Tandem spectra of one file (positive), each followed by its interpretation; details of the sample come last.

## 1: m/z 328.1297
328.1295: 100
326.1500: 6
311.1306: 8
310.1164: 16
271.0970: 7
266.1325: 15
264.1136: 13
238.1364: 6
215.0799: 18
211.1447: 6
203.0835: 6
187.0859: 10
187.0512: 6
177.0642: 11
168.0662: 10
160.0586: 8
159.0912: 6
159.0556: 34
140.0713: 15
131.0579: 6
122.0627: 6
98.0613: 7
Likely formula C17H17N3O4 ([M+H]+, ion C17H18N3O4+). Estimated probability 0.80. Retention time: 4.1 min.
Assigned peaks: 140.0713 C7H10NO2+ (loss of C10H8N2O2); 159.0556 C9H7N2O+ (loss of C8H11NO3); 159.0912 C10H11N2+ (loss of C7H7NO4); 168.0662 C8H10NO3+ (loss of C9H8N2O); 187.0512 C10H7N2O2+ (loss of C7H11NO2); 187.0859 C11H11N2O+ (loss of C6H7NO3); 215.0799 C12H11N2O2+ (loss of C5H7NO2); 264.1136 C16H14N3O+ (loss of CH2O2 + H2O); 271.0970 C16H15O4+ (loss of CH3N3); 310.1164 C17H16N3O3+ (loss of H2O); 328.1295 C17H18N3O4+ (precursor)
Structure candidates for C17H17N3O4 [M+H]+, most likely first: 0.22 CCn1c(=O)c(C)nc2cc(C(=O)OCc3cc(C)on3)ccc21; 0.78 none of these

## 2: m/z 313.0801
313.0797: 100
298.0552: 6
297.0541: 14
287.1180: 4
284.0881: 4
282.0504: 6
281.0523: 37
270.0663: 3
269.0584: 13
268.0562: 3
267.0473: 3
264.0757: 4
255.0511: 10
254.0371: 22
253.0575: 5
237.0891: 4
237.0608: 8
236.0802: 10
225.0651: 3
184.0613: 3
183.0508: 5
Ion formula C14H14N2NaO5+; adduct and structure open. This ion alone may not settle the call. Retention time: 4.2 min.

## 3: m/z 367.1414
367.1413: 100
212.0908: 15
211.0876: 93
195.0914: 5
Ranked ion formulas (unconfirmed): C19H19N4O4+, score 0.58. Top candidate: [M+H]+ of C19H18N4O4. Assuming C19H19N4O4+: fragment formulas: 211.0876 C13H11N2O+, 195.0914 C13H11N2+. Retention time: 4.4 min.

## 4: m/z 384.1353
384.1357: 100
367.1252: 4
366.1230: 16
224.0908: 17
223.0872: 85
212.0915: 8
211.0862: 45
Mass differences fit H2O to 366.1230. Retention time: 4.4 min.

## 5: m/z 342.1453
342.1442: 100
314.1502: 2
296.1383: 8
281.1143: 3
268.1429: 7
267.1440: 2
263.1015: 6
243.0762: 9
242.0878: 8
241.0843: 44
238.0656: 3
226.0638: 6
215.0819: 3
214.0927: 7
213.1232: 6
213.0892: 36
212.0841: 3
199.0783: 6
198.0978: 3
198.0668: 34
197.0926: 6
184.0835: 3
Mass differences fit CH2O2 to 296.1383, C2H2O3 to 268.1429. Retention time: 4.5 min.

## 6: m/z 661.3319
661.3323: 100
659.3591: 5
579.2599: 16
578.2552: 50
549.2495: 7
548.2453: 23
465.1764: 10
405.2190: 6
Likely formula C33H46N6O7 ([M+Na]+, ion C33H46N6NaO7+). This ion alone may not settle the call. Estimated probability 0.89. Retention time: 4.6 min.
Assigned peaks: 548.2453 C27H35N5NaO6+ (loss of C6H11NO); 578.2552 C28H37N5NaO7+ (loss of C5H9N); 661.3323 C33H46N6NaO7+ (precursor)

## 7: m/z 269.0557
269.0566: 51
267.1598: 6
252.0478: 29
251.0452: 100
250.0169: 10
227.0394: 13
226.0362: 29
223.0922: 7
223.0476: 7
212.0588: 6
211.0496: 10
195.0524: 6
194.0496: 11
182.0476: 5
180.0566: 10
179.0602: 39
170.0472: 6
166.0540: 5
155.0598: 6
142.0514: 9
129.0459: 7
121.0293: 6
Tentatively Phenazine-1,6-dicarboxylic acid, O=C(O)c1cccc2nc3c(C(=O)O)cccc3nc12 (C14H8N2O4, [M+H]+). Estimated probability 0.64. Retention time: 4.7 min.
Assigned peaks: 121.0293 C7H5O2+ (loss of C7H4N2O2); 155.0598 C10H7N2+ (loss of C4H2O4); 179.0602 C12H7N2+ (loss of C2H2O4); 211.0496 C12H7N2O2+ (loss of C2H2O2); 269.0566 C14H9N2O4+ (precursor)
Structure candidates for C14H8N2O4 [M+H]+, most likely first: 0.64 Phenazine-1,6-dicarboxylic acid, O=C(O)c1cccc2nc3c(C(=O)O)cccc3nc12; 0.03 6-formyloxyphenazine-1-carboxylic acid, O=COc1cccc2nc3c(C(=O)O)cccc3nc12; 0.33 none of these

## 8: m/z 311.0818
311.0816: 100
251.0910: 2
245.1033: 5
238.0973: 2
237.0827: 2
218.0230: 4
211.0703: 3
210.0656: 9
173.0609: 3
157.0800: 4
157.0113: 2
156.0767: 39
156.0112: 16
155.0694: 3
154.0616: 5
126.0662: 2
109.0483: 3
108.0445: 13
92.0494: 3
[M+H]+ of C12H14N4O4S, probably Sulfadimethoxine, COc1cc(NS(=O)(=O)c2ccc(N)cc2)nc(OC)n1. Likely class: Benzene and substituted derivatives. Estimated probability 0.77. Retention time: 4.8 min.
Assigned peaks: 92.0494 C6H6N+ from *c1ccc(N)cc1; 108.0445 C6H6NO+; 126.0662 C5H8N3O+ (loss of C7H7NO3S); 154.0616 C6H8N3O2+ from *Nc1cc(OC)nc(OC)n1; 155.0694 C8H11O3+ (loss of C4H4N4OS); 156.0112 C6H6NO2S+ from *S(=O)(=O)c1ccc(N)cc1; 156.0767 C6H10N3O2+ from *Nc1cc(OC)nc(OC)n1; 210.0656 C12H8N3O+ (loss of H7NO3S); 218.0230 C6H8N3O4S+ from *S(=O)(=O)Nc1cc(OC)nc(OC)n1; 245.1033 C12H13N4O2+ (loss of H2O2S); 311.0816 C12H15N4O4S+ (precursor)
Structure candidates for C12H14N4O4S [M+H]+, most likely first: 0.77 Sulfadimethoxine, COc1cc(NS(=O)(=O)c2ccc(N)cc2)nc(OC)n1; 0.09 sulphamoprine, COc1cc(OC)nc(NS(=O)(=O)c2ccc(N)cc2)n1; 0.05 Sulfadoxine, COc1ncnc(NS(=O)(=O)c2ccc(N)cc2)c1OC; 0.09 none of these

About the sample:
Organisms in the study include: Pseudomonas, Stenotrophomonas, Achromobacter
Acquired on: maXis
Study design: Microbial isolates from cystic fibrosis lungs (Pseudomonas, Stenotrophomonas, Achromobacter) were profiled by LC-MS. Runs include cultures on different media, with no defined treatment comparison.
Sample: material: bacterial culture; health: cystic fibrosis lung isolate
Project: MicrobialIsolates CFlungs
